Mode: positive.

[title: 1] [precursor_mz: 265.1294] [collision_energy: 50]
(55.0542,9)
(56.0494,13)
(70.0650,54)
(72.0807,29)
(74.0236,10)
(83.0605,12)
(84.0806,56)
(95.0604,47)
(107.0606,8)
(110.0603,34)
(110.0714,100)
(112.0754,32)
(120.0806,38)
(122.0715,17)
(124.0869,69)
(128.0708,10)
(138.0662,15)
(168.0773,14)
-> Ion formula probably C12H17N4O3+. RT = 9.5 min.
Peak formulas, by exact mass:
- 55.0542 = C4H7+
- 56.0494 = C3H6N+
- 70.0650 = C4H8N+
- 72.0807 = C4H10N+
- 74.0236 = C2H4NO2+
- 83.0605 = C4H7N2+
- 84.0806 = C5H10N+
- 95.0604 = C5H7N2+
- 107.0606 = C6H7N2+
- 110.0603 = C6H8NO+
- 110.0714 = C5H8N3+
- 120.0806 = C8H10N+
- 122.0715 = C6H8N3+
- 124.0869 = C6H10N3+
- 128.0708 = C6H10NO2+
- 138.0662 = C6H8N3O+
- 168.0773 = C7H10N3O2+

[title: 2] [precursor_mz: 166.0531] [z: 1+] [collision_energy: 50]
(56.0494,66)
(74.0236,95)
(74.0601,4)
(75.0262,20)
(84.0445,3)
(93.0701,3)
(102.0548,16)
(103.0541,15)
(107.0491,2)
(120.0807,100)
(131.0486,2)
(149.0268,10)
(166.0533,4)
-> Likely Methionine sulfoxide, C[S+]([O-])CCC(N)C(=O)O (C5H11NO3S, [M+H]+). Likely class: Carboxylic acids and derivatives. RT = 9.5 min.
Peak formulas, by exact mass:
- 56.0494 = C3H6N+
- 74.0236 = C2H4NO2+
- 74.0601 = C3H8NO+
- 102.0548 = C4H8NO2+ (piece *CCC(N)C(=O)O)
- 149.0268 = C5H9O3S+
- 166.0533 = precursor
Chance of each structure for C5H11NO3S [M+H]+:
- Methionine sulfoxide, C[S+]([O-])CCC(N)C(=O)O: 87%
- other: 13%

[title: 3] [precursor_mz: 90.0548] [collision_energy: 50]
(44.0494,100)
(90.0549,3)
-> Ion C3H8NO2+, likely [M+H]+ of C3H7NO2; structure open. This scan alone may not settle the call. RT = 9.5 min.
Peak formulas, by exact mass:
- 44.0494 = C2H6N+
- 90.0549 = precursor
Chance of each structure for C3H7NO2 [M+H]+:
- Alanine, CC(N)C(=O)O: 31%
- beta-Alanine, NCCC(=O)O: 3%
- other: 66%

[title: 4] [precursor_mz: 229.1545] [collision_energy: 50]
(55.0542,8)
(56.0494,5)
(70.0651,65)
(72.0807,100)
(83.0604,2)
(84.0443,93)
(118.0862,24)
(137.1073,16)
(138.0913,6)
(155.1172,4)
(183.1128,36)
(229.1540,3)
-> Ion C11H21N2O3+, likely [M+H]+ of C11H20N2O3; structure open. Likely class: Carboxylic acids and derivatives. The spectrum may be mixed. RT = 9.5 min.
Peak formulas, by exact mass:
- 55.0542 = C4H7+
- 56.0494 = C3H6N+
- 70.0651 = C4H8N+
- 72.0807 = C4H10N+
- 84.0443 = C4H6NO+
- 118.0862 = C5H12NO2+
- 137.1073 = C8H13N2+
- 138.0913 = C8H12NO+
- 183.1128 = C9H15N2O2+
- 229.1540 = precursor

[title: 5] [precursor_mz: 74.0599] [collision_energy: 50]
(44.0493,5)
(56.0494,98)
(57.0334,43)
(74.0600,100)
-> Ion C3H8NO+, likely [M+H]+ of C3H7NO; structure open. RT = 9.5 min.
Peak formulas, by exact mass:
- 44.0493 = C2H6N+
- 56.0494 = C3H6N+
- 57.0334 = C3H5O+
- 74.0600 = precursor
Chance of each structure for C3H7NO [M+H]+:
- Aminoacetone, CC(=O)CN: 46%
- other: 54%

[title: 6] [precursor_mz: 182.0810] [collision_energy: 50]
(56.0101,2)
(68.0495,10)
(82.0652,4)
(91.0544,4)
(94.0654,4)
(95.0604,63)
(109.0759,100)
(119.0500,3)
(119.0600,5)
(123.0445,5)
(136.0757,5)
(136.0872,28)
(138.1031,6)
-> The ion is C9H12NO3+. Much of the strong signal is not assigned to this ion. The spectrum may be mixed. RT = 9.5 min

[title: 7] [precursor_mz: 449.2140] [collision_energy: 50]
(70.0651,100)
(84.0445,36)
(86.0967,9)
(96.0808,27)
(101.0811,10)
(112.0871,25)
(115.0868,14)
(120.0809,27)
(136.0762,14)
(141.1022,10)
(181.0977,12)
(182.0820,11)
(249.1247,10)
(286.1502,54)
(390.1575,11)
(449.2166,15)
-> Ion formula probably C20H29N6O6+. RT = 9.5 min.
Peak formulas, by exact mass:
- 70.0651 = C4H8N+
- 84.0445 = C4H6NO+
- 86.0967 = C5H12N+
- 96.0808 = C6H10N+
- 112.0871 = C5H10N3+
- 115.0868 = C5H11N2O+
- 120.0809 = C8H10N+
- 136.0762 = C8H10NO+
- 141.1022 = C7H13N2O+
- 181.0977 = C9H13N2O2+
- 182.0820 = C9H12NO3+
- 286.1502 = C11H20N5O4+
- 449.2166 = precursor

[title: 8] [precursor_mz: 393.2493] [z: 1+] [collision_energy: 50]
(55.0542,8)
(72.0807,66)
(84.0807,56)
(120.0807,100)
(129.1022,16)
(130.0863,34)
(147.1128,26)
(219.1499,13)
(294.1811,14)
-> Tentatively valylphenylalanyllysine, CC(C)C(N)C(=O)NC(Cc1ccccc1)C(=O)NC(CCCCN)C(=O)O or a related isomer (C20H32N4O4, [M+H]+). Likely class: Polypeptides. RT = 9.5 min.
Peak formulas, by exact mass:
- 55.0542 = C4H7+
- 72.0807 = C4H10N+
- 84.0807 = C5H10N+
- 120.0807 = C8H10N+
- 129.1022 = C6H13N2O+
- 130.0863 = C6H12NO2+
- 147.1128 = C6H15N2O2+
- 219.1499 = C13H19N2O+
- 294.1811 = C15H24N3O3+
Chance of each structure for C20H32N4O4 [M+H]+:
- valylphenylalanyllysine, CC(C)C(N)C(=O)NC(Cc1ccccc1)C(=O)NC(CCCCN)C(=O)O: 69%
- other: 31%

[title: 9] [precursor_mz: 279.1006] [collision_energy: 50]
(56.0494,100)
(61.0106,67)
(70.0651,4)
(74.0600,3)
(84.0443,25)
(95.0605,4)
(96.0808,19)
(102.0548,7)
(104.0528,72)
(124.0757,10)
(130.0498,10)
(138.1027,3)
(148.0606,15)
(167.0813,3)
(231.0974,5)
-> Tentatively Met-Glu, CSCCC(N)C(=O)NC(CCC(=O)O)C(=O)O or a related isomer (C10H18N2O5S, [M+H]+). Likely class: Carboxylic acids and derivatives. RT = 9.6 min.
Peak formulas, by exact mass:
- 56.0494 = C3H6N+
- 61.0106 = C2H5S+
- 84.0443 = C4H6NO+
- 96.0808 = C6H10N+
- 102.0548 = C4H8NO2+
- 104.0528 = C4H10NS+
- 124.0757 = C7H10NO+
- 130.0498 = C5H8NO3+
- 148.0606 = C5H10NO4+
- 231.0974 = C9H15N2O5+
Chance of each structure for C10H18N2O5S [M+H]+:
- Met-Glu, CSCCC(N)C(=O)NC(CCC(=O)O)C(=O)O: 61%
- other: 39%

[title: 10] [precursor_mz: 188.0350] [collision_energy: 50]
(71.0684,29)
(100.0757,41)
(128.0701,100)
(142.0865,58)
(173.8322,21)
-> The ion is C5H11NNaO3S+. This ion alone may not settle the call. Much of the strong signal is not assigned to this ion. RT = 9.4 min

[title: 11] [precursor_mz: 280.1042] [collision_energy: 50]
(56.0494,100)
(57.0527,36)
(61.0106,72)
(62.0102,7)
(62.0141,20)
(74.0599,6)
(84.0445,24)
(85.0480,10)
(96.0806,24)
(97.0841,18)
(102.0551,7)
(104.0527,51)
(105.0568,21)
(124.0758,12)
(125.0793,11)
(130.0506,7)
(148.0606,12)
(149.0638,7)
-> Ion C10H19N2O5S+, likely [M+H]+ of C10H18N2O5S; structure open. What was isolated is the M+1 isotope of that ion. RT = 9.5 min

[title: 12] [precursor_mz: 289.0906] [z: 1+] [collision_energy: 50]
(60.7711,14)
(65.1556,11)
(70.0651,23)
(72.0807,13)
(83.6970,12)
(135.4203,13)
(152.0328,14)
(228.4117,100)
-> Ion formula probably C11H14N4NaO4+. This scan alone may not settle the call. Much of the strong signal is not assigned to this ion. RT = 9.5 min

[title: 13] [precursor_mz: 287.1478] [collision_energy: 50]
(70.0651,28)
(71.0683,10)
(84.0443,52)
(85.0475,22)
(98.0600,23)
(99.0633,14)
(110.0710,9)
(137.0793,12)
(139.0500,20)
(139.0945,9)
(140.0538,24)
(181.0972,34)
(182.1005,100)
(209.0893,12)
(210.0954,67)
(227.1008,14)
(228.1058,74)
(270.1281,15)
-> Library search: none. No confident formula. Small ions: 139.0500 C6H7N2O2+, 110.0710 C5H8N3+, 98.0600 C5H8NO+, 84.0443 C4H6NO+, 70.0651 C4H8N+. The spectrum may be mixed. RT = 9.4 min

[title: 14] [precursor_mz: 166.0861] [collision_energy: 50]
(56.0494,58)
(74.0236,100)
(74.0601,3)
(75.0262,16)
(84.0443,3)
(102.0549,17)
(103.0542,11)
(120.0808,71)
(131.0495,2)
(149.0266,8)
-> Likely Phenylalanine, NC(Cc1ccccc1)C(=O)O (C9H11NO2, [M+H]+). Likely class: Carboxylic acids and derivatives. The spectrum may be mixed. RT = 9.4 min.
Peak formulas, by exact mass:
- 56.0494 = C3H6N+
- 74.0236 = C2H4NO2+
- 102.0549 = C4H8NO2+
- 103.0542 = C8H7+
- 120.0808 = C8H10N+ phenylalanine immonium
Chance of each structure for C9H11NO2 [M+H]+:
- Phenylalanine, NC(Cc1ccccc1)C(=O)O: 85%
- other: 15%

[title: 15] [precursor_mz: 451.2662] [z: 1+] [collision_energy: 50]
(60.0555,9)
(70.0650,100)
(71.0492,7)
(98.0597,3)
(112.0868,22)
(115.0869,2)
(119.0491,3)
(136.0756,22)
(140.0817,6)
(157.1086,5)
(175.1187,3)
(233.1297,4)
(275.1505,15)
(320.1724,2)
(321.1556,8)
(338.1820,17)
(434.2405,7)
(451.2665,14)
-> Tentatively Arg-Tyr-Ile, CCC(C)C(NC(=O)C(Cc1ccc(O)cc1)NC(=O)C(N)CCCN=C(N)N)C(=O)O or a related isomer (C21H34N6O5, [M+H]+). Likely class: Polypeptides. RT = 9.4 min.
Peak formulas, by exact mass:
- 70.0650 = C4H8N+
- 71.0492 = C4H7O+
- 112.0868 = C5H10N3+
- 136.0756 = C8H10NO+
- 140.0817 = C6H10N3O+
- 157.1086 = C6H13N4O+
- 275.1505 = C14H19N4O2+
- 321.1556 = C15H21N4O4+
- 338.1820 = C15H24N5O4+
- 434.2405 = C21H32N5O5+
- 451.2665 = precursor

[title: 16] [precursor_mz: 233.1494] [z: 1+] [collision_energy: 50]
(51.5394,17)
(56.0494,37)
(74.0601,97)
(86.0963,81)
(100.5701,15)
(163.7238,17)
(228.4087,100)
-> Ion C10H21N2O4+, likely [M+H]+ of C10H20N2O4; structure open. Likely class: Carboxylic acids and derivatives. RT = 9.5 min.
Peak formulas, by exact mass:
- 56.0494 = C3H6N+
- 74.0601 = C3H8NO+
- 86.0963 = C5H12N+
Chance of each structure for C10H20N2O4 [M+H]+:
- Threonylleucine, CC(C)CC(NC(=O)C(N)C(C)O)C(=O)O: 11%
- Thr-Ile, CCC(C)C(NC(=O)C(N)C(C)O)C(=O)O: 5%
- other: 84%

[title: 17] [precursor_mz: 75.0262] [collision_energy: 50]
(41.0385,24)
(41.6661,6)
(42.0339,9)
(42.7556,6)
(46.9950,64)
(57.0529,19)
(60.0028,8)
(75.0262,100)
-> Ion formula probably C3H7S+. May be an in-source fragment. RT = 9.4 min.
Peak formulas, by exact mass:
- 41.0385 = C3H5+
- 46.9950 = CH3S+
- 75.0262 = precursor

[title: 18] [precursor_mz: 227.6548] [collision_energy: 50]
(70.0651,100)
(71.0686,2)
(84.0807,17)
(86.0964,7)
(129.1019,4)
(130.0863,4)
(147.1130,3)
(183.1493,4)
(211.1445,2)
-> Likely multiply charged ion. This ion alone may not settle the call. RT = 9.6 min

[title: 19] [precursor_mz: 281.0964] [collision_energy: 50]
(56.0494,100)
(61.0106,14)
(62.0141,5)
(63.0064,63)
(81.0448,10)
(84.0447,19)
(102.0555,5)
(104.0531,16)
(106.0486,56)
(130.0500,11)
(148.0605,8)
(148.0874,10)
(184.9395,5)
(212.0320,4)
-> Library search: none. No confident formula. Small ions: 148.0605 C5H10NO4+, 130.0500 C5H8NO3+, 84.0447 C4H6NO+, 81.0448 C4H5N2+, 56.0494 C3H6N+. RT = 9.6 min

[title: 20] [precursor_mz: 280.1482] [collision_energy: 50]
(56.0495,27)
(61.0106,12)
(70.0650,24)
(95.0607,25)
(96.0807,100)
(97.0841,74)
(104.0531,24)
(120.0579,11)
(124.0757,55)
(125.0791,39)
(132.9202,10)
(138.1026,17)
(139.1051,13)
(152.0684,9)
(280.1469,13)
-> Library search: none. No confident formula. Small ions: 138.1026 C7H12N3+, 124.0757 C7H10NO+, 96.0807 C6H10N+, 95.0607 C5H7N2+, 70.0650 C4H8N+, 56.0495 C3H6N+. RT = 9.5 min

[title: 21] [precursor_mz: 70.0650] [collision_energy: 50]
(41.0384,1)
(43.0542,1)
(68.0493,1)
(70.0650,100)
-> The ion is C4H8N+. RT = 9.5 min.
Peak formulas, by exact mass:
- 41.0384 = C3H5+
- 43.0542 = C3H7+
- 70.0650 = precursor

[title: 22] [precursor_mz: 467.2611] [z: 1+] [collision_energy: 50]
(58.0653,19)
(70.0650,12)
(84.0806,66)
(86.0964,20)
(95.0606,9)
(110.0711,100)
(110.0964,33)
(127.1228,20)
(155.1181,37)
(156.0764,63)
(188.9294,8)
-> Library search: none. Candidate ion formulas, none certain: C21H35N6O6+, score 0.73. The first would be C21H34N6O6 as [M+H]+. If C21H35N6O6+: main product ions: 156.0764 C6H10N3O2+, 155.1181 C8H15N2O+, 127.1228 C7H15N2+, 110.0964 C7H12N+, 110.0711 C5H8N3+, 95.0606 C5H7N2+, 86.0964 C5H12N+, 84.0806 C5H10N+, 70.0650 C4H8N+, 58.0653 C3H8N+. RT = 9.5 min

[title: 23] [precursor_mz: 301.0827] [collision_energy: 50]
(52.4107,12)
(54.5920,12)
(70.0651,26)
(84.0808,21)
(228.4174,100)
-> Ion formula probably C10H18N2NaO5S+. This scan alone may not settle the call. Much of the strong signal is not assigned to this ion. RT = 9.6 min

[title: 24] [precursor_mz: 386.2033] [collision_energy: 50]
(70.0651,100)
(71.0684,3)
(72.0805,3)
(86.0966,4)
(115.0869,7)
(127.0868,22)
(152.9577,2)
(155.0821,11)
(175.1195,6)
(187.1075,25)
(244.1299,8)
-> Ion C16H28N5O6+, likely [M+H]+ of C16H27N5O6; structure open. Likely class: Polypeptides. RT = 9.4 min.
Peak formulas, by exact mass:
- 70.0651 = C4H8N+
- 86.0966 = C5H12N+
- 115.0869 = C5H11N2O+
- 127.0868 = C6H11N2O+
- 155.0821 = C7H11N2O2+
- 175.1195 = C6H15N4O2+
- 187.1075 = C8H15N2O3+
- 244.1299 = C10H18N3O4+
Chance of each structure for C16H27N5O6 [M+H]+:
- CC(N)C(=O)NC(C)C(=O)NCC(=O)N1CCCC1C(=O)NC(C)C(=O)O (in silico): 17%
- other: 83%

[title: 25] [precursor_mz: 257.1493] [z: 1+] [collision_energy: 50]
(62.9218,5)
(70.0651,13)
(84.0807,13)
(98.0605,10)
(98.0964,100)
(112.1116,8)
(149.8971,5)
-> Ion formula probably C12H21N2O4+. RT = 9.5 min.
Peak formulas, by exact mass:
- 70.0651 = C4H8N+
- 84.0807 = C5H10N+
- 98.0605 = C5H8NO+
- 98.0964 = C6H12N+
- 112.1116 = C7H14N+

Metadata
Species: Escherichia coli
Acquired on: Thermo Orbitrap Exploris 240
Strain: clinical isolate
Dose: 4x MIC
Material: culture supernatant
Time: 0 h
Project: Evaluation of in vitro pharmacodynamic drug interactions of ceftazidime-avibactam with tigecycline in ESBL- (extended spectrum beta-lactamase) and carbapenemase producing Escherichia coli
